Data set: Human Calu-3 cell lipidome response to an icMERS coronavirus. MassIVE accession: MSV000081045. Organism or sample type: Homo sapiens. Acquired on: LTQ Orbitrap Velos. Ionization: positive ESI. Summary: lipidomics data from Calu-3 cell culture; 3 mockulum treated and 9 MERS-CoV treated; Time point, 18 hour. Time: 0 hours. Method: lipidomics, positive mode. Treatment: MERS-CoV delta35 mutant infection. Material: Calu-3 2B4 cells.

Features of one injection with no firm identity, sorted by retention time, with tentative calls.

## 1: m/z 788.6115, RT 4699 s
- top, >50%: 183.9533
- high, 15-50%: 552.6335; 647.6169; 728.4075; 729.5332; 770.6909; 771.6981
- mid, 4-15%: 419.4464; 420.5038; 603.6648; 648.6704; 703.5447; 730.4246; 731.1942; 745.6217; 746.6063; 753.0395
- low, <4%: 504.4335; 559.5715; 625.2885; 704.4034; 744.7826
Ion formula probably C44H87NO8P+.

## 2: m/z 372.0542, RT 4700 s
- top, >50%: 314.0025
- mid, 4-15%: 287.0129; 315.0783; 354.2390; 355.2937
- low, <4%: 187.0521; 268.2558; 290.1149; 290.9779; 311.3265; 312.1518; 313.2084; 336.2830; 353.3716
Reads as inorganic or metal-containing ion. A better scan would help confirm this. (p = 0.78)

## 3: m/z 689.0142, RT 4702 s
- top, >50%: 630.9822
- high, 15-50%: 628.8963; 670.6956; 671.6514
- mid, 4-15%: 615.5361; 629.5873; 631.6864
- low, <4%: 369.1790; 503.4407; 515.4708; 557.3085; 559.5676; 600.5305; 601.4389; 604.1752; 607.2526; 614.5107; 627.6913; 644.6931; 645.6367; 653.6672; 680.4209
Reads as inorganic or metal-containing ion. (p = 0.65)

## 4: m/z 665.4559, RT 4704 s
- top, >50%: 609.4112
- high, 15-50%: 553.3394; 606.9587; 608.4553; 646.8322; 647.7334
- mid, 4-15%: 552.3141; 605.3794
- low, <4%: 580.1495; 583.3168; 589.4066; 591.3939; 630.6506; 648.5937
Ion formula probably C42H64O4P+. What was isolated is the M+2 isotope of that ion.

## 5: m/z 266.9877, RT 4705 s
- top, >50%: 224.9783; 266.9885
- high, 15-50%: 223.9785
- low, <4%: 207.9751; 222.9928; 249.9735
Reads as inorganic or metal-containing ion. (p = 0.80)

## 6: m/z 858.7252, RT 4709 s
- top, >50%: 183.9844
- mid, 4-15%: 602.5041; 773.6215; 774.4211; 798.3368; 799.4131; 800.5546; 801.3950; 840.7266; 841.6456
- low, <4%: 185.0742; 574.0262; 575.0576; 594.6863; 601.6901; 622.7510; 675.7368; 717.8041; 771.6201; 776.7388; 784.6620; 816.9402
Ion formula probably C50H101NO7P+. Another ion of the same compound would help confirm this. Much of the strong signal is not assigned to this ion.

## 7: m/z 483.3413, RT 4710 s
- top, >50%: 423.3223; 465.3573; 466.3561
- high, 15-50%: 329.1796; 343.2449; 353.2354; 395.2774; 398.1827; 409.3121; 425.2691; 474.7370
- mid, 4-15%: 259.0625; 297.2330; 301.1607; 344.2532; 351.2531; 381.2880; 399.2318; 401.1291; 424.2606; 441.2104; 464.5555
Ion formula probably C29H48NaO4+. Another ion of the same compound would help confirm this.

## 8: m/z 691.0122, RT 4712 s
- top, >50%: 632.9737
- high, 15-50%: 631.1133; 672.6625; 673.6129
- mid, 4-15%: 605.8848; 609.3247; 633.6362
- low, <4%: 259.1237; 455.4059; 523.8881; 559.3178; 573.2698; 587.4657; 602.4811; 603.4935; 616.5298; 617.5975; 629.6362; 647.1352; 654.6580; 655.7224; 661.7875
Reads as inorganic or metal-containing ion. A better scan would help confirm this. (p = 0.78)

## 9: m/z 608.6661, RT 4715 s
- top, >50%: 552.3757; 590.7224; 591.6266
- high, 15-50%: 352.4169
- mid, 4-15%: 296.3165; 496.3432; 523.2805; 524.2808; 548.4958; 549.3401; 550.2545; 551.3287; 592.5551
Reads as inorganic or metal-containing ion. (p = 0.80)

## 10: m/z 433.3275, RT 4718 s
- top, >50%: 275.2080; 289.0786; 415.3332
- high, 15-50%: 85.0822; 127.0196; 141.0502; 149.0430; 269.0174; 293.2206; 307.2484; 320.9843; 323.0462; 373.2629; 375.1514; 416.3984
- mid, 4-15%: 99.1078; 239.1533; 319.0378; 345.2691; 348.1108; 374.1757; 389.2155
Ion formula probably C27H45O4+. A better scan would help confirm this. Much of the strong signal is not assigned to this ion.

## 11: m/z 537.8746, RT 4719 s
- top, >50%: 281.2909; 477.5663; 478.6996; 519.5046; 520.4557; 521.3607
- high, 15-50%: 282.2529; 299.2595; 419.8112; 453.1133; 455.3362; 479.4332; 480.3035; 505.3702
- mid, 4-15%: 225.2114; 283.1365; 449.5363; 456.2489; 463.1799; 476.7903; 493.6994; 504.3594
Reads as inorganic or metal-containing ion. A better scan would help confirm this. (p = 0.78)

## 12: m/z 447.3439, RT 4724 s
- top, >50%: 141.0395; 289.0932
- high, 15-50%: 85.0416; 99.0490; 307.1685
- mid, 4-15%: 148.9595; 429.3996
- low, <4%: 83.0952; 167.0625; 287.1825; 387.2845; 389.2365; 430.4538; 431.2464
Ion formula probably C28H47O4+. A better scan would help confirm this. Much of the strong signal is not assigned to this ion.

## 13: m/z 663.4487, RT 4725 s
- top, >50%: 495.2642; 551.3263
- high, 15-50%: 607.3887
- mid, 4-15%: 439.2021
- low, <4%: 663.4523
Tentatively Tris(2,4-di-tert-butylphenyl)phosphate, CC(C)(C)c1ccc(OP(=O)(Oc2ccc(C(C)(C)C)cc2C(C)(C)C)Oc2ccc(C(C)(C)C)cc2C(C)(C)C)c(C(C)(C)C)c1 (C42H63O4P, [M+H]+). Class: Organic phosphoric acids and derivatives. (p = 0.54).
Assigned peaks: 439.2021 C26H32O4P+ | 495.2642 C30H40O4P+ | 551.3263 C34H48O4P+ | 607.3887 C38H56O4P+ (C4H8 lost) | 663.4523 precursor
Candidates for C42H63O4P [M+H]+, with the chance of each: Tris(2,4-di-tert-butylphenyl)phosphate, CC(C)(C)c1ccc(OP(=O)(Oc2ccc(C(C)(C)C)cc2C(C)(C)C)Oc2ccc(C(C)(C)C)cc2C(C)(C)C)c(C(C)(C)C)c1 0.54 | tris(3,5-ditert-butylphenyl) phosphate, CC(C)(C)c1cc(OP(=O)(Oc2cc(C(C)(C)C)cc(C(C)(C)C)c2)Oc2cc(C(C)(C)C)cc(C(C)(C)C)c2)cc(C(C)(C)C)c1 0.04 | none of these 0.42

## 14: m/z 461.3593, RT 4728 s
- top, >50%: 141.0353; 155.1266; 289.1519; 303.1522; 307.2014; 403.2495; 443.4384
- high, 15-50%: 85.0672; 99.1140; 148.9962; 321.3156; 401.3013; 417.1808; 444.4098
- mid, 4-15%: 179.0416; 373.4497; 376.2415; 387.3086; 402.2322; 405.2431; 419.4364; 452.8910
The ion is C29H49O4+. A better scan would help confirm this. Much of the strong signal is not assigned to this ion.

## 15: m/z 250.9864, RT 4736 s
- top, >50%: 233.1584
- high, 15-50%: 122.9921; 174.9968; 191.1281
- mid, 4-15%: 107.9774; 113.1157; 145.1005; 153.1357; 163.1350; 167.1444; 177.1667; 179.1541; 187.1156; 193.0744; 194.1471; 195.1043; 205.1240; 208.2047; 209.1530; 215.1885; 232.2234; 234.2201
Reads as inorganic or metal-containing ion. A better scan would help confirm this. (p = 0.78)
